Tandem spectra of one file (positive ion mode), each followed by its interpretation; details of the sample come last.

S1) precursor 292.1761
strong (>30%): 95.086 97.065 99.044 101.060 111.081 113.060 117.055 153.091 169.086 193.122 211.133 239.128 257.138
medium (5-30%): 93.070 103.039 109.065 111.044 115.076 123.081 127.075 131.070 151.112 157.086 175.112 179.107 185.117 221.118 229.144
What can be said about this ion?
C13H26NO6+; most likely C13H22O6 as [M+NH4]+. No structure assigned. (p = 0.85). RT 3.2 min.
Annotated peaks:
  93.070 C7H9+
  95.086 C7H11+
  97.065 C6H9O+
  99.044 C5H7O2+
  101.060 C5H9O2+
  103.039 C4H7O3+
  109.065 C7H9O+
  111.044 C6H7O2+
  111.081 C7H11O+
  113.060 C6H9O2+
  115.076 C6H11O2+
  117.055 C5H9O3+
  123.081 C8H11O+
  127.075 C7H11O2+
  131.070 C6H11O3+
  151.112 C10H15O+
  153.091 C9H13O2+
  157.086 C8H13O3+
  175.112 C12H15O+
  179.107 C11H15O2+
  185.117 C10H17O3+
  193.122 C12H17O2+ loss of CH9NO4
  211.133 C12H19O3+ loss of CH7NO3
  221.118 C13H17O3+ loss of H9NO3
  229.144 C12H21O4+ loss of CH5NO2
  239.128 C13H19O4+ loss of 2 H2O + NH3
  257.138 C13H21O5+ loss of H2O + NH3

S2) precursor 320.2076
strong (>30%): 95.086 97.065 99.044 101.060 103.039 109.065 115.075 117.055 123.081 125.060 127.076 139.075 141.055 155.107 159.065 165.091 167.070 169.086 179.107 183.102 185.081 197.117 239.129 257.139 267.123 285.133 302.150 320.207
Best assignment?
Best ion formula, uncertain: C15H30NO6+. The call may need more than this one scan. (p = 0.67). RT 3.2 min.
Annotated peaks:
  95.086 C7H11+
  97.065 C6H9O+
  99.044 C5H7O2+
  101.060 C5H9O2+
  103.039 C4H7O3+
  109.065 C7H9O+
  115.075 C6H11O2+
  117.055 C5H9O3+
  123.081 C8H11O+
  125.060 C7H9O2+
  127.076 C7H11O2+
  139.075 C8H11O2+
  141.055 C7H9O3+
  155.107 C9H15O2+
  159.065 C7H11O4+
  165.091 C10H13O2+
  167.070 C9H11O3+
  169.086 C9H13O3+
  239.129 C13H19O4+ loss of C2H11NO2
  257.139 C13H21O5+ loss of C2H9NO
  320.207 C15H30NO6+ precursor

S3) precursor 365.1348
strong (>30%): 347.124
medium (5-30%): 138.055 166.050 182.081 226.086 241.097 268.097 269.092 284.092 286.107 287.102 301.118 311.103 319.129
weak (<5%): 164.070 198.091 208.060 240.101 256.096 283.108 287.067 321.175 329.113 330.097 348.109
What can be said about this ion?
C17H21N2O7+; most likely C17H20N2O7 as [M+H]+. No structure assigned. (p = 0.88). RT 3.2 min.
Annotated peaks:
  138.055 C7H8NO2+
  164.070 C9H10NO2+
  166.050 C8H8NO3+
  182.081 C9H12NO3+
  226.086 C14H12NO2+
  240.101 C15H14NO2+
  241.097 C14H13N2O2+
  268.097 C16H14NO3+ loss of CH7NO4
  269.092 C15H13N2O3+ loss of C2H8O4
  283.108 C16H15N2O3+ loss of CH6O4
  284.092 C16H14NO4+ loss of CH7NO3
  286.107 C16H16NO4+ loss of CH5NO3
  287.102 C15H15N2O4+ loss of C2H6O3
  301.118 C16H17N2O4+ loss of CH2O2 + H2O
  311.103 C17H15N2O4+ loss of 3 H2O
  319.129 C16H19N2O5+ loss of CH2O2
  329.113 C17H17N2O5+ loss of 2 H2O
  347.124 C17H19N2O6+ loss of H2O

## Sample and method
Species named by the depositors: Cyanobacteria
MS platform: Q Exactive
Study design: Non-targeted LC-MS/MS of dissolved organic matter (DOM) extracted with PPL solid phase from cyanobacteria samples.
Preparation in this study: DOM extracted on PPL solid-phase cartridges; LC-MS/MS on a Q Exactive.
Extract: PPL solid phase extraction
Material: dissolved organic matter PPL extract
Study: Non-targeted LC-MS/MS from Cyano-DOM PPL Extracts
